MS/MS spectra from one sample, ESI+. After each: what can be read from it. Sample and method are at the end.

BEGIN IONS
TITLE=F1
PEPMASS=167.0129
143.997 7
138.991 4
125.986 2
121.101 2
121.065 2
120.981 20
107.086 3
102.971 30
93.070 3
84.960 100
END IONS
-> Likely inorganic or metal-containing ion. Retention time: 1.2 min.

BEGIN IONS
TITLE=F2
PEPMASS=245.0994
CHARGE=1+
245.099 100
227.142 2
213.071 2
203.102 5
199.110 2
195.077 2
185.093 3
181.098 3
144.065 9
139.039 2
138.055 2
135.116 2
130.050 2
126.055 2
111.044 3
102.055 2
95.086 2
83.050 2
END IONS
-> Tentative composition C9H18NaO6+. This spectrum alone may not be enough to confirm it. Retention time: 1.4 min.

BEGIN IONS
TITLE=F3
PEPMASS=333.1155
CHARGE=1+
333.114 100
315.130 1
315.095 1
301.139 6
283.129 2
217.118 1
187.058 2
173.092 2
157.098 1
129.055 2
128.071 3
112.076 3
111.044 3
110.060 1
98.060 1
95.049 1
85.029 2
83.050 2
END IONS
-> Losses from the precursor: C6H10O4 to 187.058. Small ions: 173.092 C7H13N2O3+, 157.098 C7H13N2O2+, 129.055 C6H9O3+, 128.071 C6H10NO2+, 112.076 C6H10NO+, 111.044 C6H7O2+, 110.060 C6H8NO+, 98.060 C5H8NO+, 95.049 C6H7O+, 85.029 C4H5O2+, 83.050 C5H7O+. No confident formula. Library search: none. Retention time: 1.5 min.

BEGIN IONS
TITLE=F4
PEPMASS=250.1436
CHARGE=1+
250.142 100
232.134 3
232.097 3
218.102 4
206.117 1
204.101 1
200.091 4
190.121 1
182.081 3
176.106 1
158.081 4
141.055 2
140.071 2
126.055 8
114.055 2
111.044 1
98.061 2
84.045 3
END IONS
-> Losses from the precursor: H2O to 232.134, C5H8 to 182.081. Small ions: 158.081 C7H12NO3+, 141.055 C7H9O3+, 140.071 C7H10NO2+, 126.055 C6H8NO2+, 114.055 C5H8NO2+, 111.044 C6H7O2+, 98.061 C5H8NO+, 84.045 C4H6NO+. No confident formula. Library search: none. Retention time: 1.6 min.

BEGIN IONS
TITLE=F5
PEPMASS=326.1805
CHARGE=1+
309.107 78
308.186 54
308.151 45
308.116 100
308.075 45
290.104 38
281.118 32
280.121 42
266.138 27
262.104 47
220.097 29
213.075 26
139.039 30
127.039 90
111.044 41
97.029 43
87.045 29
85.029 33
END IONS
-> Small ions: 127.039 C6H7O3+, 111.044 C6H7O2+, 97.029 C5H5O2+, 87.045 C4H7O2+, 85.029 C4H5O2+. No confident formula. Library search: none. Retention time: 1.8 min.

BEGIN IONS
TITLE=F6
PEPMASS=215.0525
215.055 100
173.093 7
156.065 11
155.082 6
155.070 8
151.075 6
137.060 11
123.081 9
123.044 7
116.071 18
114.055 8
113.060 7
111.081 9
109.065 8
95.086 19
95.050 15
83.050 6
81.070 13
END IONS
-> Small ions: 113.060 C6H9O2+, 83.050 C5H7O+. No confident formula. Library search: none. Retention time: 1.2 min.

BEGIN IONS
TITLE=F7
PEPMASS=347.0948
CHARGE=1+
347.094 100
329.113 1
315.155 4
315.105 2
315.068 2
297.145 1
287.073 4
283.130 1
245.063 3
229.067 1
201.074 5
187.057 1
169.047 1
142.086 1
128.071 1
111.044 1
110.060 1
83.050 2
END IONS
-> Tentative composition C12H20NaO10+. Retention time: 1.5 min.

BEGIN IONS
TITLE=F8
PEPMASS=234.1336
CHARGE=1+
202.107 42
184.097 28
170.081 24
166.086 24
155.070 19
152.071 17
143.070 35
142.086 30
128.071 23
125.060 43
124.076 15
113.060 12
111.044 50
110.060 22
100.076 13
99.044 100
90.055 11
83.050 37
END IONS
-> [M+H]+ of C10H19NO5; a weak lead is N-(4-hydroxy-2,5-dimethoxy-6-methyloxan-3-yl)acetamide, COC1OC(C)C(OC)C(O)C1NC(C)=O or something close to it. Retention time: 1.4 min.
Peak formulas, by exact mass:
- m/z 202.107 C9H16NO4+ (CH4O lost)
- m/z 184.097 C9H14NO3+ (CH6O2 lost)
- m/z 170.081 C8H12NO3+ (C2H8O2 lost)
- m/z 166.086 C9H12NO2+ (CH8O3 lost)
- m/z 155.070 C8H11O3+ (C2H9NO2 lost)
- m/z 152.071 C8H10NO2+ (C2H10O3 lost)
- m/z 143.070 C7H11O3+ (C3H9NO2 lost)
- m/z 142.086 C7H12NO2+ (C3H8O3 lost)
- m/z 128.071 C6H10NO2+
- m/z 125.060 C7H9O2+
- m/z 124.076 C7H10NO+
- m/z 113.060 C6H9O2+
- m/z 111.044 C6H7O2+
- m/z 110.060 C6H8NO+
- m/z 100.076 C5H10NO+
- m/z 99.044 C5H7O2+
- m/z 90.055 C3H8NO2+
- m/z 83.050 C5H7O+

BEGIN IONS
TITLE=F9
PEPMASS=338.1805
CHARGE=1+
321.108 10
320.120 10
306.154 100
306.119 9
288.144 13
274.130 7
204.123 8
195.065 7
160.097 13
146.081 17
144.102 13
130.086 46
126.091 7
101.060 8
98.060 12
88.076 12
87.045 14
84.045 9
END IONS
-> Likely formula C14H27NO8 ([M+H]+, ion C14H28NO8+). Retention time: 1.7 min.
Peak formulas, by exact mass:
- m/z 288.144 C13H22NO6+ (CH6O2 lost)
- m/z 274.130 C12H20NO6+ (C2H8O2 lost)
- m/z 204.123 C9H18NO4+
- m/z 160.097 C7H14NO3+
- m/z 146.081 C6H12NO3+
- m/z 144.102 C7H14NO2+
- m/z 130.086 C6H12NO2+
- m/z 126.091 C7H12NO+
- m/z 101.060 C5H9O2+
- m/z 98.060 C5H8NO+
- m/z 88.076 C4H10NO+
- m/z 87.045 C4H7O2+
- m/z 84.045 C4H6NO+

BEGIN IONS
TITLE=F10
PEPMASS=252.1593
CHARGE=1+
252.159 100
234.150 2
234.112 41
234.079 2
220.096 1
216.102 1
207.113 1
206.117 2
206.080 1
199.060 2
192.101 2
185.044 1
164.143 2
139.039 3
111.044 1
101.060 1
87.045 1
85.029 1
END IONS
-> Tentative composition C14H22NO3+. This spectrum alone may not be enough to confirm it. Retention time: 1.7 min.

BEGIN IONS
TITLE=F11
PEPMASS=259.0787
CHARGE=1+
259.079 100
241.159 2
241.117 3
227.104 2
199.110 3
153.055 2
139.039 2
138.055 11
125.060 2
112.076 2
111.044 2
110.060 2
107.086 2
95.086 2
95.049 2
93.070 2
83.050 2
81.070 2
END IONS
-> Small ions: 138.055 C7H8NO2+, 112.076 C6H10NO+, 110.060 C6H8NO+, 107.086 C8H11+, 95.086 C7H11+, 95.049 C6H7O+, 93.070 C7H9+, 83.050 C5H7O+, 81.070 C6H9+. No confident formula. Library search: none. Retention time: 1.6 min.

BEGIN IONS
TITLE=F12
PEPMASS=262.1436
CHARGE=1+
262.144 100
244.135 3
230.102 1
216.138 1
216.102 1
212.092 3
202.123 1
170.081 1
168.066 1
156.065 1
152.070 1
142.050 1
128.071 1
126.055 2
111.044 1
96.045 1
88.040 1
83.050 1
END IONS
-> Ion formula C15H20NO3+; adduct and structure open. This ion alone may not settle the call. Retention time: 1.7 min.
Peak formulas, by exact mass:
- m/z 262.144 C15H20NO3+ (precursor)
- m/z 216.138 C14H18NO+ (CH2O2 lost)
- m/z 216.102 C13H14NO2+ (C2H6O lost)
- m/z 202.123 C13H16NO+ (C2H4O2 lost)
- m/z 170.081 C8H12NO3+ (C7H8 lost)
- m/z 168.066 C8H10NO3+ (C7H10 lost)
- m/z 156.065 C7H10NO3+
- m/z 152.070 C8H10NO2+
- m/z 142.050 C6H8NO3+
- m/z 128.071 C6H10NO2+
- m/z 126.055 C6H8NO2+
- m/z 111.044 C6H7O2+
- m/z 96.045 C5H6NO+
- m/z 88.040 C3H6NO2+
- m/z 83.050 C5H7O+

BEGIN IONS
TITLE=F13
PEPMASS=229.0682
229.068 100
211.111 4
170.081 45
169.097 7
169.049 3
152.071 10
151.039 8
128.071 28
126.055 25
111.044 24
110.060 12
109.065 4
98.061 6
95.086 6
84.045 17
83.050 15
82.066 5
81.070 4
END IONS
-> Tentative composition C8H14NaO6+. This spectrum alone may not be enough to confirm it. Retention time: 1.7 min.

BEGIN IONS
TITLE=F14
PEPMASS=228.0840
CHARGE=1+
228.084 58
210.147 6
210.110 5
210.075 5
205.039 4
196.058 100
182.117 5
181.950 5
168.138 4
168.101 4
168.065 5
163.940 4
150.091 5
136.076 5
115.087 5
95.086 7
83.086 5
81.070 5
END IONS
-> Likely formula C8H15NO5 ([M+Na]+, ion C8H15NNaO5+). Retention time: 1.4 min.
Peak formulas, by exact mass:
- m/z 228.084 C8H15NNaO5+ (precursor)
- m/z 210.075 C8H13NNaO4+ (H2O lost)
- m/z 196.058 C7H11NNaO4+ (CH4O lost)
- m/z 136.076 C8H10NO+ (H5NaO4 lost)
- m/z 95.086 C7H11+
- m/z 83.086 C6H11+
- m/z 81.070 C6H9+

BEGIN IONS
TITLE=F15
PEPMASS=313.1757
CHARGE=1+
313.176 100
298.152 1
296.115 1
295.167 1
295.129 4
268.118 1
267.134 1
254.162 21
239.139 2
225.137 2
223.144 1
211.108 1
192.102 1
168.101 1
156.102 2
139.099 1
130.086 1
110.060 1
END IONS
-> Tentative composition C15H25N2O5+. Retention time: 1.6 min.
Peak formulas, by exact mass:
- m/z 313.176 C15H25N2O5+ (precursor)
- m/z 295.167 C15H23N2O4+ (H2O lost)
- m/z 254.162 C13H22N2O3+•
- m/z 239.139 C12H19N2O3+ (C3H6O2 lost)
- m/z 223.144 C12H19N2O2+ (C3H6O3 lost)
- m/z 211.108 C10H15N2O3+
- m/z 192.102 C11H14NO2+
- m/z 168.101 C9H14NO2+
- m/z 156.102 C8H14NO2+
- m/z 130.086 C6H12NO2+
- m/z 110.060 C6H8NO+

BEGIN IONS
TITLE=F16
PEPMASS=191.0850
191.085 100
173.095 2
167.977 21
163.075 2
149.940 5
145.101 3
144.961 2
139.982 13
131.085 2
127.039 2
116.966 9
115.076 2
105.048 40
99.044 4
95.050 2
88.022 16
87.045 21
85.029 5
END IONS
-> Likely formula C7H14N2O2S ([M+H]+, ion C7H15N2O2S+). Retention time: 1.8 min.
Peak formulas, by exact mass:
- m/z 191.085 C7H15N2O2S+ (precursor)
- m/z 115.076 C6H11O2+ (CH4N2S lost)
- m/z 105.048 C3H9N2S+ (C4H6O2 lost)
- m/z 99.044 C5H7O2+ (C2H8N2S lost)
- m/z 95.050 C6H7O+ (CH8N2OS lost)
- m/z 88.022 C3H6NS+
- m/z 87.045 C4H7O2+
- m/z 85.029 C4H5O2+

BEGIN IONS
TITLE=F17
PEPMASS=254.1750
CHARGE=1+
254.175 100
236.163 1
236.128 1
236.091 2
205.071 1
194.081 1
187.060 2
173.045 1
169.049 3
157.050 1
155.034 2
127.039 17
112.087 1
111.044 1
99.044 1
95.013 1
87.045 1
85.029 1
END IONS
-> Tentative composition C14H24NO3+. Retention time: 1.6 min.
Peak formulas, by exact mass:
- m/z 254.175 C14H24NO3+ (precursor)
- m/z 127.039 C6H7O3+
- m/z 99.044 C5H7O2+
- m/z 95.013 C5H3O2+
- m/z 87.045 C4H7O2+
- m/z 85.029 C4H5O2+

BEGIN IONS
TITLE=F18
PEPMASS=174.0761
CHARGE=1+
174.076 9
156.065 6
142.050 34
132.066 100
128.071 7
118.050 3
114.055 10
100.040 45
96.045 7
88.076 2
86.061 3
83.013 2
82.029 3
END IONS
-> Likely formula C7H11NO4 ([M+H]+, ion C7H12NO4+). Retention time: 1.4 min.
Peak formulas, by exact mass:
- m/z 174.076 C7H12NO4+ (precursor)
- m/z 156.065 C7H10NO3+ (H2O lost)
- m/z 142.050 C6H8NO3+ (CH4O lost)
- m/z 132.066 C5H10NO3+ (C2H2O lost)
- m/z 128.071 C6H10NO2+ (CH2O2 lost)
- m/z 114.055 C5H8NO2+ (C2H4O2 lost)
- m/z 100.040 C4H6NO2+ (C3H6O2 lost)
- m/z 96.045 C5H6NO+ (C2H6O3 lost)

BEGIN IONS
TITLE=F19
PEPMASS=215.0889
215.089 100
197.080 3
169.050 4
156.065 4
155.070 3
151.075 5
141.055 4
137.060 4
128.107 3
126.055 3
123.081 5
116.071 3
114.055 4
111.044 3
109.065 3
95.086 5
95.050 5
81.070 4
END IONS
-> Small ions: 141.055 C7H9O3+. No confident formula. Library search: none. Retention time: 1.5 min.

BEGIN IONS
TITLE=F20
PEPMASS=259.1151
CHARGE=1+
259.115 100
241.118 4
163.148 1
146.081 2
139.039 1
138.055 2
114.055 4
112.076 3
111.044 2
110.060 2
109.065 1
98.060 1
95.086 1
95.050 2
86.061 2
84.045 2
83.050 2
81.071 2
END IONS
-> Small ions: 138.055 C7H8NO2+, 114.055 C5H8NO2+, 112.076 C6H10NO+, 110.060 C6H8NO+, 109.065 C7H9O+, 98.060 C5H8NO+, 95.086 C7H11+, 95.050 C6H7O+, 83.050 C5H7O+. No confident formula. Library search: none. Retention time: 1.3 min.

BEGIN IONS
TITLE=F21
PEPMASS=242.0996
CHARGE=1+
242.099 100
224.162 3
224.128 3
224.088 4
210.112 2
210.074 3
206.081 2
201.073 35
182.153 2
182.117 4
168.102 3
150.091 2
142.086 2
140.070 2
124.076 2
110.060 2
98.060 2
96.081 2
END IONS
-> Tentative composition C9H17NNaO5+. Retention time: 1.3 min.
Peak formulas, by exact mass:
- m/z 242.099 C9H17NNaO5+ (precursor)
- m/z 210.074 C8H13NNaO4+ (CH4O lost)
- m/z 201.073 C7H14NaO5+ (C2H3N lost)
- m/z 168.102 C9H14NO2+ (H3NaO3 lost)
- m/z 150.091 C9H12NO+ (H5NaO4 lost)
- m/z 142.086 C7H12NO2+
- m/z 140.070 C7H10NO2+
- m/z 124.076 C7H10NO+
- m/z 110.060 C6H8NO+
- m/z 98.060 C5H8NO+
- m/z 96.081 C6H10N+

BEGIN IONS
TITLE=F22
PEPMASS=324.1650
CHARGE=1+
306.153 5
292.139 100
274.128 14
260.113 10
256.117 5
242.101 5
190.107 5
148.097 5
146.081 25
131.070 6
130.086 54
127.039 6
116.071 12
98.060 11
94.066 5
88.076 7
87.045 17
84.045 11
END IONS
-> Likely formula C13H25NO8 ([M+H]+, ion C13H26NO8+). Retention time: 1.3 min.
Peak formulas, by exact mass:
- m/z 274.128 C12H20NO6+ (CH6O2 lost)
- m/z 260.113 C11H18NO6+ (C2H8O2 lost)
- m/z 190.107 C8H16NO4+
- m/z 148.097 C6H14NO3+
- m/z 146.081 C6H12NO3+
- m/z 131.070 C6H11O3+
- m/z 130.086 C6H12NO2+
- m/z 127.039 C6H7O3+
- m/z 116.071 C5H10NO2+
- m/z 98.060 C5H8NO+
- m/z 94.066 C6H8N+
- m/z 88.076 C4H10NO+
- m/z 87.045 C4H7O2+
- m/z 84.045 C4H6NO+

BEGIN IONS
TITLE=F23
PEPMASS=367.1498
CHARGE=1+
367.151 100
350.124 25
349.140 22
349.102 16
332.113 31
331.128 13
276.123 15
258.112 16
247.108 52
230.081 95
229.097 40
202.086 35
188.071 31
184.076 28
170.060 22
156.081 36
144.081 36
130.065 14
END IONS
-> [M+H]+ of C17H22N2O7; probably 1-beta-D-Glucopyranosyl-L-tryptophan, NC(Cc1cn(C2OC(CO)C(O)C(O)C2O)c2ccccc12)C(=O)O or a near isomer. Retention time: 1.4 min.
Possible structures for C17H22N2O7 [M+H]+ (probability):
- 0.30 Tryptophan 2-C-mannoside, NC(Cc1c(C2OC(CO)C(O)C(O)C2O)[nH]c2ccccc12)C(=O)O
- 0.12 O=C(O)C1Cc2c([nH]c3ccccc23)C(C(O)C(O)C(O)C(O)CO)N1
- 0.10 1-beta-D-Glucopyranosyl-L-tryptophan, NC(Cc1cn(C2OC(CO)C(O)C(O)C2O)c2ccccc12)C(=O)O
- 0.48 not listed
Peak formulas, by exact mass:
- m/z 367.151 C17H23N2O7+ (precursor)
- m/z 350.124 C17H20NO7+ (NH3 lost)
- m/z 349.140 C17H21N2O6+ (H2O lost)
- m/z 332.113 C17H18NO6+ (H2O + NH3 lost)
- m/z 276.123 C15H18NO4+ (C2H5NO3 lost)
- m/z 258.112 C15H16NO3+
- m/z 247.108 C13H15N2O3+
- m/z 230.081 C13H12NO3+
- m/z 229.097 C13H13N2O2+
- m/z 202.086 C12H12NO2+
- m/z 188.071 C11H10NO2+
- m/z 184.076 C12H10NO+
- m/z 170.060 C11H8NO+
- m/z 156.081 C11H10N+
- m/z 144.081 C10H10N+
- m/z 130.065 C9H8N+

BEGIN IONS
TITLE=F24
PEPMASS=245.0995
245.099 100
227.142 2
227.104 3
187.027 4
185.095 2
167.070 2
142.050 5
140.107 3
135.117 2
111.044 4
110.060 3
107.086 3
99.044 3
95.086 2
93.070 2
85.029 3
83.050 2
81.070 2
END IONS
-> Tentative composition C9H18NaO6+. This spectrum alone may not be enough to confirm it. Retention time: 1.9 min.

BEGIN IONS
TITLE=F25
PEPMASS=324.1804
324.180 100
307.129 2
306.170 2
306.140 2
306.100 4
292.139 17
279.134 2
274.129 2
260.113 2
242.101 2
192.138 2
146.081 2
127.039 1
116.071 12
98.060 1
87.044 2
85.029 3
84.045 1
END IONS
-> Tentative composition C17H26NO5+. This spectrum alone may not be enough to confirm it. Retention time: 1.7 min.

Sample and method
Organism listed for the study: Microbiota
Instrument: Q Exactive
Method: Q Exactive
Material: coral reef dissolved organic matter
Project: 190325 TX CU18 MCSMAC MeOH H20 FA
